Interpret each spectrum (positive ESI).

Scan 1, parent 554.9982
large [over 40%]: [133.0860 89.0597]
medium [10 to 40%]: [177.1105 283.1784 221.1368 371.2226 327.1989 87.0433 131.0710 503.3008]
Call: Fragments with one fitting formula: 133.0860 C6H13O3+, 89.0597 C4H9O2+, 87.0433 C4H7O2+. Possible markers: 133.0860 (polyethylene glycol unit), 89.0597 (polyethylene glycol unit). tR 3.7 min.

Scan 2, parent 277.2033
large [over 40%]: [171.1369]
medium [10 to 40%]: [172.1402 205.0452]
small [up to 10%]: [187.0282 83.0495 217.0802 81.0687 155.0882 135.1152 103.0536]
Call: No confident match or formula. tR 4.8 min.

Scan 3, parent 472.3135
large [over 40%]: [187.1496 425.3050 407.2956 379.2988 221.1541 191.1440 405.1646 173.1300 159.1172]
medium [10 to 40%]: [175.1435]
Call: Fragments with one fitting formula: 159.1172 C12H15+. tR 5.4 min.

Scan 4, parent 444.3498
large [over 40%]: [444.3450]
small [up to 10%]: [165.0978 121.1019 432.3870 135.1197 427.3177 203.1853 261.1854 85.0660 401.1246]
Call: Tentative composition C28H46NO3+. This scan alone may not settle the call. tR 6.7 min.

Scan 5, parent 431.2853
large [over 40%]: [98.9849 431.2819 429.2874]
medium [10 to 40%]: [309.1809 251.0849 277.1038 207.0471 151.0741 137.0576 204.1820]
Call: Not annotated. tR 8.9 min.

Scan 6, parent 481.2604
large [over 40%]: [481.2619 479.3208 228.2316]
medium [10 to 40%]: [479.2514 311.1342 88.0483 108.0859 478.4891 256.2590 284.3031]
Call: No confident match or formula. tR 9.6 min.

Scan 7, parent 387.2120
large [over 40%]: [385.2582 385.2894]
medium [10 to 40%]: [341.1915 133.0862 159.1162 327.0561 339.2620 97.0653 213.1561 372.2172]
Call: Fragments with one fitting formula: 159.1162 C12H15+, 133.0862 C6H13O3+, 97.0653 C6H9O+. Possible markers: 133.0862 (polyethylene glycol unit). tR 9.7 min.

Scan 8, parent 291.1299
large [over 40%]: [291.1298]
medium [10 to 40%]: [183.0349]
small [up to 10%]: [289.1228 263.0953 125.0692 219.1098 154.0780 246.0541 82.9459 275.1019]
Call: [M]+ of C20H20P, probably Ethyltriphenylphosphonium, CC[P+](c1ccccc1)(c1ccccc1)c1ccccc1. tR 10.1 min.

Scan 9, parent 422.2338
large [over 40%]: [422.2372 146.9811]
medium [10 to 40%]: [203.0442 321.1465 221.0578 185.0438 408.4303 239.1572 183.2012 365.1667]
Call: Tentative composition C18H39NaO7P+. The selected precursor is its M+1 isotope peak. tR 10.1 min.

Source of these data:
Species: Homo sapiens
Acquired on: maXis impact HD
This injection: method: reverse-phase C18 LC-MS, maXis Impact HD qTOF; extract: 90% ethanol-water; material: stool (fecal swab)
Data set: American Gut Phase 1 - Metabolomics
Keywords: human, stool, fecal, metabolome
